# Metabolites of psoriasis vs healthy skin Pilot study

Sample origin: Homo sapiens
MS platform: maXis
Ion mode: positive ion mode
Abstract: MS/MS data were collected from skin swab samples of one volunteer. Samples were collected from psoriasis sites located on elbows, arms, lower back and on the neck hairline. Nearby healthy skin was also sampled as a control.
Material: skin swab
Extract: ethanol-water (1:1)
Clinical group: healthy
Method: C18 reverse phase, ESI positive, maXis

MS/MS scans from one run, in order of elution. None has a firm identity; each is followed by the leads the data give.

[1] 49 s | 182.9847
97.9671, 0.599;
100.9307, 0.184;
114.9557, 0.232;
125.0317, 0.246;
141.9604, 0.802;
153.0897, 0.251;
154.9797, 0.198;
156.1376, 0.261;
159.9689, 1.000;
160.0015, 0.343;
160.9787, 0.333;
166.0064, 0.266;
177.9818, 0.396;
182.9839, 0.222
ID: Reads as inorganic or metal-containing ion.

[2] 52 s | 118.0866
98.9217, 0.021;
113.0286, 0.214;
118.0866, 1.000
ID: Tentative composition C5H12NO2+.

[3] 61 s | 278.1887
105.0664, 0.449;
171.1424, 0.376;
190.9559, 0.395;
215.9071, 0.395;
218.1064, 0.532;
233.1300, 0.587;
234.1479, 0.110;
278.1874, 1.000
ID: Neutral losses: C2H7N to 233.1300.

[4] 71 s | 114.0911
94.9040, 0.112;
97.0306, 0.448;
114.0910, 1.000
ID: Tentative composition C6H12NO+. This scan alone may not settle the call.

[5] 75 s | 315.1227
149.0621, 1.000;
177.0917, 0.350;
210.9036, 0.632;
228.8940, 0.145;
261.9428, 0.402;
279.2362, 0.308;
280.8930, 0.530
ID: Tentative composition C18H19O5+. This scan alone may not settle the call. Much of the strong signal is not assigned to this ion.

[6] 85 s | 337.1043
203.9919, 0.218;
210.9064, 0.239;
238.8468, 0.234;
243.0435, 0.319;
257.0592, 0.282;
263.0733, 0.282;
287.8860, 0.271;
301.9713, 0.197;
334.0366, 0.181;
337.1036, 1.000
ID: Tentative composition C18H18NaO5+. Another ion of the same compound would help confirm this.

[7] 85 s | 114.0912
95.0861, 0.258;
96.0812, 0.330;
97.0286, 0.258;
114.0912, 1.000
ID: C6H12NO+; most likely C6H11NO as [M+H]+. No structure assigned.

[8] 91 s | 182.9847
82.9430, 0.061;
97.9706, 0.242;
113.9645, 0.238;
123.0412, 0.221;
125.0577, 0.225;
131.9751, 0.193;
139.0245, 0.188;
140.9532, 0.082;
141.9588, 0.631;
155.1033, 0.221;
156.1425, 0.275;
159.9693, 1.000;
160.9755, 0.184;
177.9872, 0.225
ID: Reads as inorganic or metal-containing ion.

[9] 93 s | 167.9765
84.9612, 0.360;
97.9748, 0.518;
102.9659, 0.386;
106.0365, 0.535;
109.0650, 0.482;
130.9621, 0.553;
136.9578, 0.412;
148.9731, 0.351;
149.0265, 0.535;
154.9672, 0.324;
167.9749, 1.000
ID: Reads as inorganic or metal-containing ion.

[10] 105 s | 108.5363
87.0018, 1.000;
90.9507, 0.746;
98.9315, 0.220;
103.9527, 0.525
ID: Reads as inorganic or metal-containing ion.

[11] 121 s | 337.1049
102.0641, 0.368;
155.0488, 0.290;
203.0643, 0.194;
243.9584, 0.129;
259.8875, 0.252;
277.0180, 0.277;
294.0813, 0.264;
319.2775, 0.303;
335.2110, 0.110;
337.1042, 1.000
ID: Tentative composition C18H18NaO5+. Another ion of the same compound would help confirm this.

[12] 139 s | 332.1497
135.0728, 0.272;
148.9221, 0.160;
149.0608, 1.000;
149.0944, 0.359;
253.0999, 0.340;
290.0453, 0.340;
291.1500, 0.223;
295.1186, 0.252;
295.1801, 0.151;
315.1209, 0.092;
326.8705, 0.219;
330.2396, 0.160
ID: Tentative composition C18H22NO5+. Much of the strong signal is not assigned to this ion.

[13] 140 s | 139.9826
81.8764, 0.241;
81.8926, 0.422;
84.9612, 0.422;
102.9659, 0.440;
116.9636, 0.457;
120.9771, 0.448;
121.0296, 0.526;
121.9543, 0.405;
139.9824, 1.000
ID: Reads as inorganic or metal-containing ion.

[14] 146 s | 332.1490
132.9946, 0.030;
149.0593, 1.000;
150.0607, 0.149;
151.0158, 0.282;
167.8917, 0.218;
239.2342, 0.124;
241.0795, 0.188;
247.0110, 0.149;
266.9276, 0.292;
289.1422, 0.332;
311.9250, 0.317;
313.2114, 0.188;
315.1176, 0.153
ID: Tentative composition C18H22NO5+. Much of the strong signal is not assigned to this ion.

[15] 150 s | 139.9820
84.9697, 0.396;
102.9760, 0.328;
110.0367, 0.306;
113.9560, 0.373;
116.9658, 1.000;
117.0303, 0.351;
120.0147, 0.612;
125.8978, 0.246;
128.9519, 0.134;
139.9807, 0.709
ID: Reads as inorganic or metal-containing ion.

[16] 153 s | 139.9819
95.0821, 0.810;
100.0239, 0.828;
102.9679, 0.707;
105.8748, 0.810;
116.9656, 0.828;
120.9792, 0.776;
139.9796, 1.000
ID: Reads as inorganic or metal-containing ion.

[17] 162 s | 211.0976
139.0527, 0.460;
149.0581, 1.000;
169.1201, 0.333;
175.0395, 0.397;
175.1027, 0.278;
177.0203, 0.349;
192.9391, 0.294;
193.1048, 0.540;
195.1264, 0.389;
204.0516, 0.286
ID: Tentative composition C11H15O4+. This scan alone may not settle the call. Much of the strong signal is not assigned to this ion.

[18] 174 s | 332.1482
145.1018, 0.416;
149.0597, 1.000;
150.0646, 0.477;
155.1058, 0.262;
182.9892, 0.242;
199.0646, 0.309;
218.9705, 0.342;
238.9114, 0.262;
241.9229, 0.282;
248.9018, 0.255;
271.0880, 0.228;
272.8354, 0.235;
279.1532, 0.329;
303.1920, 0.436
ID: Tentative composition C18H22NO5+. This scan alone may not settle the call. Much of the strong signal is not assigned to this ion.

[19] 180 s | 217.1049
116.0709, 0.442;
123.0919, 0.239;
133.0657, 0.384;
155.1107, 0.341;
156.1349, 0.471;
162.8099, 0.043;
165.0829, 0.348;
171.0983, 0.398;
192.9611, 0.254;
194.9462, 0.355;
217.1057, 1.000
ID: Neutral losses: CH2O2 to 171.0983.

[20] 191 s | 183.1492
85.0693, 0.091;
109.0650, 0.081 C7H9O+ loss of C3H10N2;
112.8720, 0.094;
123.0446, 0.089;
125.0604, 0.081;
130.9688, 0.100;
131.9741, 0.183;
133.9799, 0.123;
141.9594, 0.145;
156.1385, 1.000 C9H18NO+ loss of HCN;
157.1420, 0.164;
159.9715, 0.269;
177.9816, 0.105;
183.1489, 0.758 C10H19N2O+ precursor
ID: Tentative composition C10H19N2O+.

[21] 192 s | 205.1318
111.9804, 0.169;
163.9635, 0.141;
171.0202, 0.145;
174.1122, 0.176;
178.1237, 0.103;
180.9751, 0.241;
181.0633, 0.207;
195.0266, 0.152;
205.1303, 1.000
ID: Tentative composition C10H18N2NaO+. Another ion of the same compound would help confirm this.

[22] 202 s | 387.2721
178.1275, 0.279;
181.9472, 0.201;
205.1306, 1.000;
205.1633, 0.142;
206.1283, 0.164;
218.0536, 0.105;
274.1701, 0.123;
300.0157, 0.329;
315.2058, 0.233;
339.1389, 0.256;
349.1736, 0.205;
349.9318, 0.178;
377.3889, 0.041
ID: Tentative composition C20H36N4NaO2+. This scan alone may not settle the call.

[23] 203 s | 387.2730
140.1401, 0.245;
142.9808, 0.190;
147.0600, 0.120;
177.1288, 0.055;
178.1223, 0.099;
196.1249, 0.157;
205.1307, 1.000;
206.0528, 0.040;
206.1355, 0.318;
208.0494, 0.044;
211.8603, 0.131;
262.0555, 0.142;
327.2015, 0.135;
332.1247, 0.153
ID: Ion formula C20H36N4NaO2+; adduct and structure open. This scan alone may not settle the call.

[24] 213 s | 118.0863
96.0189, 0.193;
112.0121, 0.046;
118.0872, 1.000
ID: Tentative composition C5H12NO2+. This scan alone may not settle the call.

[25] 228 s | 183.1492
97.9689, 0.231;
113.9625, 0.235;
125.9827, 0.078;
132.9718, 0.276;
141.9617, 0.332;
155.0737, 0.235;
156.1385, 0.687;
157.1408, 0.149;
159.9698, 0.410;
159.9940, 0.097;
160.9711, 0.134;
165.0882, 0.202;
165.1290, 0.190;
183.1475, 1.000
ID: Neutral losses: HCN to 156.1385.

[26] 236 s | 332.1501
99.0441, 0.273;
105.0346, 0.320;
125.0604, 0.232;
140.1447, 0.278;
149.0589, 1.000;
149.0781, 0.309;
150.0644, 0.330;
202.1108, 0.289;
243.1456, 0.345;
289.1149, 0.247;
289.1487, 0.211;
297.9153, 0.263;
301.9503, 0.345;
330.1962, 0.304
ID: Tentative composition C18H22NO5+.

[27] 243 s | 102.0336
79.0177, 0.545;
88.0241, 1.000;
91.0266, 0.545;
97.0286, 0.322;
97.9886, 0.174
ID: Unassigned.

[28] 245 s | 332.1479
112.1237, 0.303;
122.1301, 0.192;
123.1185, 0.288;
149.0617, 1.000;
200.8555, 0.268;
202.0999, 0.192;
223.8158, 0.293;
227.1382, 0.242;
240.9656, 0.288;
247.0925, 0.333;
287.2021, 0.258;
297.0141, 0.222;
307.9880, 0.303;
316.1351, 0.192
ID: Tentative composition C18H22NO5+. This scan alone may not settle the call. Much of the strong signal is not assigned to this ion.

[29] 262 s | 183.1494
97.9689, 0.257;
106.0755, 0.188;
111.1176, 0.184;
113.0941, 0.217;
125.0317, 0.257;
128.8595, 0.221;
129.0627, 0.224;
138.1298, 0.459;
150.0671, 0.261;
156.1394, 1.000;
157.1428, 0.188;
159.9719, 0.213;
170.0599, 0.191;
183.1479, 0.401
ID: Tentative composition C10H19N2O+. The call may need more than this one scan. Much of the strong signal is not assigned to this ion.
